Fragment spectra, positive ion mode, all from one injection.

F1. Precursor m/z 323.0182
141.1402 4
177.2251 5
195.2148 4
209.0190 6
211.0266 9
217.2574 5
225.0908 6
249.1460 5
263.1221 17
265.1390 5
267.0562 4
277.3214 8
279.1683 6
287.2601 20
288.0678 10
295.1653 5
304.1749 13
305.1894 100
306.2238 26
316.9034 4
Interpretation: Tentative composition C9H13N2O7P2+. Much of the strong signal is not assigned to this ion. Eluted at 1.1 min.

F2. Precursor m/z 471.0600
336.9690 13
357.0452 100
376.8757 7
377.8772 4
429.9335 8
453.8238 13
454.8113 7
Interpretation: Ranked ion formulas (unconfirmed): C20H15N4O8S+ (score 0.09, explains 43%). Eluted at 5.2 min.

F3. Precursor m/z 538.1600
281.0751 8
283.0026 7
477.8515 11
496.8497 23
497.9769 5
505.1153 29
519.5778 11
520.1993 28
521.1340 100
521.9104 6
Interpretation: Mass differences fit NH3 to 521.1340. Ranked ion formulas (unconfirmed): C30H24N3O7+ (score 0.64, explains 39%). If C30H24N3O7+: peaks explained: 521.1340 C30H21N2O7+, 281.0751 C12H13N2O6+. Eluted at 7.5 min.

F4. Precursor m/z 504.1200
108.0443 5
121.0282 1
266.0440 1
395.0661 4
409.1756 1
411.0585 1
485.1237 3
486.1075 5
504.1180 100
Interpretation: By mass alone: 108.0443 C6H6NO+. Ranked ion formulas (unconfirmed): C27H23FN3O2S2+ (score 0.20, explains 92%). Eluted at 8.2 min.

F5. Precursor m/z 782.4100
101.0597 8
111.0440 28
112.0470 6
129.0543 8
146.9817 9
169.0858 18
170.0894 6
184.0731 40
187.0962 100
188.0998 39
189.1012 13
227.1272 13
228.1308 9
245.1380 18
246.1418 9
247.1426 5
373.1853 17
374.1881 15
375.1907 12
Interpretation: By mass alone: 111.0440 C6H7O2+, 101.0597 C5H9O2+. Eluted at 9.0 min.

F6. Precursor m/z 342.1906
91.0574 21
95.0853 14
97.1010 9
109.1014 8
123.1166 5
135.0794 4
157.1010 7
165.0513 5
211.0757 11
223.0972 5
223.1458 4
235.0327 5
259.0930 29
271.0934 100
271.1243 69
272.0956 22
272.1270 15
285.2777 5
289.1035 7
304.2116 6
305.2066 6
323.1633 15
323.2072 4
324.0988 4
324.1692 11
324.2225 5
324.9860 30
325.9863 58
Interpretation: By mass alone: 109.1014 C8H13+, 97.1010 C7H13+, 95.0853 C7H11+. Eluted at 9.8 min.

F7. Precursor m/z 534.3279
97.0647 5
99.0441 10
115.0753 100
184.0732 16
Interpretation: By mass alone: 115.0753 C6H11O2+, 99.0441 C5H7O2+. Ranked ion formulas (unconfirmed): C26H48NO10+ (score 0.23, explains 88%). Eluted at 10.3 min.

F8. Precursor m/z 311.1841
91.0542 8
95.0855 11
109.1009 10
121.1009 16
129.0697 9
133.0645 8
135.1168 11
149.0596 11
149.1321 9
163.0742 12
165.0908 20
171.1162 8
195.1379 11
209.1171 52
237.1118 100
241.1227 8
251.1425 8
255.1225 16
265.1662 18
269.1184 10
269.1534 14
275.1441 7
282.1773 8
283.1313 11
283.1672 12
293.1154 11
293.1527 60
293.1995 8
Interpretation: Mass differences fit C4H8 to 255.1225. By mass alone: 171.1162 C13H15+, 149.1321 C11H17+, 135.1168 C10H15+, 129.0697 C10H9+, 121.1009 C9H13+, 109.1009 C8H13+, 95.0855 C7H11+, 91.0542 C7H7+. Eluted at 10.7 min.

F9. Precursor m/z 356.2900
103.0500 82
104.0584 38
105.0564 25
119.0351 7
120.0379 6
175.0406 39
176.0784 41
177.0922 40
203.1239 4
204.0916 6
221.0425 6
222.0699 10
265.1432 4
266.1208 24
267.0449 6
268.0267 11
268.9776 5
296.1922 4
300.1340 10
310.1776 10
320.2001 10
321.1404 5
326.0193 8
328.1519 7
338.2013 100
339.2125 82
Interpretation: By mass alone: 119.0351 C5H3N4+, 103.0500 C3H7N2O2+. Eluted at 11.6 min.

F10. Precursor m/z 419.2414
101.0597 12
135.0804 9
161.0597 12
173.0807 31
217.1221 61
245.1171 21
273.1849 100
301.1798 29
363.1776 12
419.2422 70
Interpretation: Mass differences fit C6H10O4 to 273.1849. Ranked ion formulas (unconfirmed): C24H35O6+ (score 0.67, explains 87%). If C24H35O6+: fragment formulas: 301.1798 C19H25O3+, 273.1849 C18H25O2+, 245.1171 C15H17O3+, 217.1221 C14H17O2+, 173.0807 C8H13O4+, 161.0597 C10H9O2+, 135.0804 C9H11O+, 101.0597 C5H9O2+. Eluted at 12.3 min.

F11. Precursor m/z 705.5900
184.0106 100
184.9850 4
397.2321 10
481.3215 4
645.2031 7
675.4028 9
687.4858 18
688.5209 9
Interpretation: Tentative composition C39H82N2O6P+. Eluted at 13.4 min.

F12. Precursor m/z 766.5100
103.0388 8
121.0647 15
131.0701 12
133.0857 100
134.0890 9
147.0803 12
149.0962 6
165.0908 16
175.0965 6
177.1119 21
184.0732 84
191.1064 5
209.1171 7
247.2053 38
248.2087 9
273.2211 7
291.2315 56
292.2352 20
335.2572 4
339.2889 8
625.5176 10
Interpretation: By mass alone: 149.0962 C10H13O+, 133.0857 C6H13O3+, 131.0701 C6H11O3+, 121.0647 C8H9O+, 103.0388 C4H7O3+. Commonly read as 133.0857 (polyethylene glycol unit), though other structures fit. Eluted at 13.9 min.

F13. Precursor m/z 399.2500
95.0492 5 C6H7O+
96.0526 4
98.9841 35 H4O4P+
101.0232 14 C4H5O3+
101.0961 43 C6H13O+
102.0267 4
107.0855 18 C8H11+
108.0891 9
119.0855 35 C9H11+
120.0887 15
124.9998 16 C2H6O4P+
133.0645 18 C9H9O+
134.0679 15
135.0802 49 C9H11O+
136.0836 34
137.0854 6
143.0101 44 C2H8O5P+
179.0673 7
199.0727 100 C6H16O5P+
207.1008 7 C12H15O3+
208.1049 10
209.1077 6
221.1505 10
233.1489 7
249.1457 8
299.1607 8 C12H28O6P+
303.2290 8
Interpretation: Tentatively Tri(butoxyethyl)phosphate, CCCCOCCOP(=O)(OCCOCCCC)OCCOCCCC (C18H39O7P, [M+H]+). Likely class: Organic phosphoric acids and derivatives. Estimated probability 0.56. Eluted at 14.1 min.
Structure candidates for C18H39O7P [M+H]+, most likely first: Tri(butoxyethyl)phosphate, CCCCOCCOP(=O)(OCCOCCCC)OCCOCCCC (61%); tris[1-(2-methylpropoxy)ethyl] phosphate, CC(C)COC(C)OP(=O)(OC(C)OCC(C)C)OC(C)OCC(C)C (16%); something else (23%)

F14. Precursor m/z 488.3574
103.0390 24 C4H7O3+
121.0648 51 C8H9O+
133.0858 100
147.0805 13 C10H11O+
149.0955 4 C10H13O+
163.1114 4 C11H15O+
165.0909 69 C10H13O2+
177.1120 24
191.1068 6 C12H15O2+
209.1169 27 C12H17O3+
233.1899 39 C16H25O+
271.1539 7 C14H23O5+
277.2160 76
315.1800 8 C16H27O6+
321.2440 4
359.2059 44 C18H31O7+
387.2092 6
471.3330 5 C26H47O7+ loss of NH3
Interpretation: Tentatively CC(C)(C)CC(C)(C)c1ccc(OCCOCCOCCOCCOCCOCCO)cc1 (C26H46O7, [M+NH4]+). Likely class: Benzene and substituted derivatives. Estimated probability 0.50. Eluted at 14.5 min.
Structure candidates for C26H46O7 [M+NH4]+, most likely first: CC(C)(C)CC(C)(C)c1ccc(OCCOCCOCCOCCOCCOCCO)cc1 (50%); something else (50%)

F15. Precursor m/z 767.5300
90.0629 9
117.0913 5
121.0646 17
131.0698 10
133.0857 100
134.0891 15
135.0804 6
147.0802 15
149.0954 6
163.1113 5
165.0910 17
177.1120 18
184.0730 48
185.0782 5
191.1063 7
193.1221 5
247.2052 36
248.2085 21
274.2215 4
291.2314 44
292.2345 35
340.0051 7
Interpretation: By mass alone: 135.0804 C9H11O+, 121.0646 C8H9O+. Eluted at 15.0 min.

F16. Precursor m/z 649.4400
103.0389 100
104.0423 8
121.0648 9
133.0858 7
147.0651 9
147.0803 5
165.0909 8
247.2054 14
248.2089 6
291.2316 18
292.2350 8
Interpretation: By mass alone: 133.0858 C6H13O3+, 121.0648 C8H9O+, 103.0389 C4H7O3+. Ranked ion formulas (unconfirmed): C36H61N2O8+ (score 0.15, explains 92%). Eluted at 16.0 min.

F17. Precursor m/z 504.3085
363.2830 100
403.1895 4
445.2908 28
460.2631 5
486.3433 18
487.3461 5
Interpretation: Tentative composition C25H47NO7P+. Eluted at 18.0 min.

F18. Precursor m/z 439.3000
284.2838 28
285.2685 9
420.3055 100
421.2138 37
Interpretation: Tentative composition C21H45NO6P+. The selected precursor is its M+1 isotope peak. Eluted at 19.8 min.

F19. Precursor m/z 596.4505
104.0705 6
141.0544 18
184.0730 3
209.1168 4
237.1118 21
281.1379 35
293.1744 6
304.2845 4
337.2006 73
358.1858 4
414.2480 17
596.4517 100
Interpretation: Ranked ion formulas (unconfirmed): C34H62NO7+ (score 0.86, explains 98%). If C34H62NO7+: fragment formulas: 414.2480 C21H36NO7+, 358.1858 C17H28NO7+, 337.2006 C19H29O5+, 304.2845 C17H38NO3+, 293.1744 C17H25O4+, 281.1379 C15H21O5+, 237.1118 C13H17O4+, 209.1168 C12H17O3+, 141.0544 C7H9O3+. Eluted at 19.9 min.

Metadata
Organism or sample type: Homo sapiens
Mass spectrometer: LTQ Orbitrap Velos
Preparation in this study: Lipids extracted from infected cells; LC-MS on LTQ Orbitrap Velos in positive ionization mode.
Treatment: icSARS-CoV delta ORF6 mutant infection
Strain: 2B4
Time: 0 h post-infection
Material: cells
Dose: MOI 5
Method: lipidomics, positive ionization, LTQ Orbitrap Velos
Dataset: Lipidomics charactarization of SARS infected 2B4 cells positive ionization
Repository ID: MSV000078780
